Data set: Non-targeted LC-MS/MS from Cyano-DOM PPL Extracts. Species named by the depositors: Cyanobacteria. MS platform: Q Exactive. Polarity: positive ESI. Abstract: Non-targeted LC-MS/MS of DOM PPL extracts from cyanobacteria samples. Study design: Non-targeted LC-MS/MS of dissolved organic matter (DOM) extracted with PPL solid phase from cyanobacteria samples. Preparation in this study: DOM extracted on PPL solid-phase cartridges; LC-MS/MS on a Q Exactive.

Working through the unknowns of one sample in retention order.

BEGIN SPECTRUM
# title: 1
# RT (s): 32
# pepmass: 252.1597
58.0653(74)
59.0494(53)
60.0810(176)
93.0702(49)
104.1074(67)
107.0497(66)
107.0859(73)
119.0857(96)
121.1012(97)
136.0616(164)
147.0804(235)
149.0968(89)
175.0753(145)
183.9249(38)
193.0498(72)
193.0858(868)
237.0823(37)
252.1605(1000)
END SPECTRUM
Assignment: Likely formula C14H22NO3 ([M]+, ion C14H22NO3+).
Peak assignments: 58.0653 = C3H8N+ | 59.0494 = C3H7O+ | 60.0810 = C3H10N+ | 93.0702 = C7H9+ | 104.1074 = C5H14NO+ | 107.0497 = C7H7O+ | 107.0859 = C8H11+ | 119.0857 = C9H11+ | 121.1012 = C9H13+ | 147.0804 = C10H11O+ | 149.0968 = C10H13O+ | 175.0753 = C11H11O2+ | 193.0858 = C11H13O3+ | 252.1605 = precursor

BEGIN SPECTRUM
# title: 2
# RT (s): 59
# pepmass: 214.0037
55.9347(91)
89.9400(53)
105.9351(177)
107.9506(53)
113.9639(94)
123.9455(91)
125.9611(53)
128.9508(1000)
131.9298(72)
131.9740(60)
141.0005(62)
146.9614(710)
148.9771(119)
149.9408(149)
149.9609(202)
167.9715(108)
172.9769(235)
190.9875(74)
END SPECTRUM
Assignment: Likely inorganic or metal-containing ion.

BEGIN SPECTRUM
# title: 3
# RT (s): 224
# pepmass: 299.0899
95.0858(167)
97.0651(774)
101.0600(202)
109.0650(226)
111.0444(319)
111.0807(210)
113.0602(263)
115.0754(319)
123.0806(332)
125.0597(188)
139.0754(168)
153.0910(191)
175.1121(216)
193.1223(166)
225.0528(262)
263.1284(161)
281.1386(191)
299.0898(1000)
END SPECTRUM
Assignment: Likely formula C12H20O6 ([M+K]+, ion C12H20KO6+). Another ion of the same compound would help confirm this.
Peak assignments: 95.0858 = C7H11+ | 97.0651 = C6H9O+ | 101.0600 = C5H9O2+ | 109.0650 = C7H9O+ | 111.0444 = C6H7O2+ | 111.0807 = C7H11O+ | 113.0602 = C6H9O2+ | 115.0754 = C6H11O2+ | 123.0806 = C8H11O+ | 125.0597 = C7H9O2+ | 139.0754 = C8H11O2+ | 153.0910 = C9H13O2+ | 225.0528 = C9H14KO4+ | 299.0898 = precursor

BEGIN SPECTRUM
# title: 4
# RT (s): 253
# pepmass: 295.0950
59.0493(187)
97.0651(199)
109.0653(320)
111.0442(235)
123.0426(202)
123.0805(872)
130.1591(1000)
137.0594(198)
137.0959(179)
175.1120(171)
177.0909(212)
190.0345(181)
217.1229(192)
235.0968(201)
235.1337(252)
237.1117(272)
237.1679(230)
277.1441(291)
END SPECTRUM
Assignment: By mass alone: 109.0653 C7H9O+, 97.0651 C6H9O+, 59.0493 C3H7O+.

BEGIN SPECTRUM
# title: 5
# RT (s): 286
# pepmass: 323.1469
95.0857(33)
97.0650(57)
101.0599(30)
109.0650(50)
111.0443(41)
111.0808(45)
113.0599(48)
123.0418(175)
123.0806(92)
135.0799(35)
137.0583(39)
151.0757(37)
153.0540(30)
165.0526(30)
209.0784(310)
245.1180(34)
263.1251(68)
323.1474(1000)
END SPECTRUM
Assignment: Best ion formula, uncertain: C15H24NaO6+.
Peak assignments: 95.0857 = C7H11+ | 97.0650 = C6H9O+ | 101.0599 = C5H9O2+ | 109.0650 = C7H9O+ | 111.0443 = C6H7O2+ | 111.0808 = C7H11O+ | 113.0599 = C6H9O2+ | 123.0418 = C5H8NaO2+ | 123.0806 = C8H11O+ | 135.0799 = C9H11O+ | 137.0583 = C6H10NaO2+ | 151.0757 = C9H11O2+ | 153.0540 = C8H9O3+ | 165.0526 = C7H10NaO3+ | 209.0784 = C9H14NaO4+ | 245.1180 = C15H17O3+ | 263.1251 = C13H20NaO4+ | 323.1474 = precursor

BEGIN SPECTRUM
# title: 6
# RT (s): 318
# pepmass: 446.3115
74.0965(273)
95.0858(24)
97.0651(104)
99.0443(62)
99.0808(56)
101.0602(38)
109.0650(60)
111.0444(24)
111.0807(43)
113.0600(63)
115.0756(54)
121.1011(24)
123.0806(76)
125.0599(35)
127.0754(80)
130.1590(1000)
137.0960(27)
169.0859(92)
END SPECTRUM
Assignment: Best ion formula, uncertain: C23H44NO7+.
Peak assignments: 74.0965 = C4H12N+ | 97.0651 = C6H9O+ | 99.0443 = C5H7O2+ | 99.0808 = C6H11O+ | 109.0650 = C7H9O+ | 111.0807 = C7H11O+ | 113.0600 = C6H9O2+ | 115.0756 = C6H11O2+ | 123.0806 = C8H11O+ | 127.0754 = C7H11O2+ | 130.1590 = C8H20N+ | 169.0859 = C9H13O3+
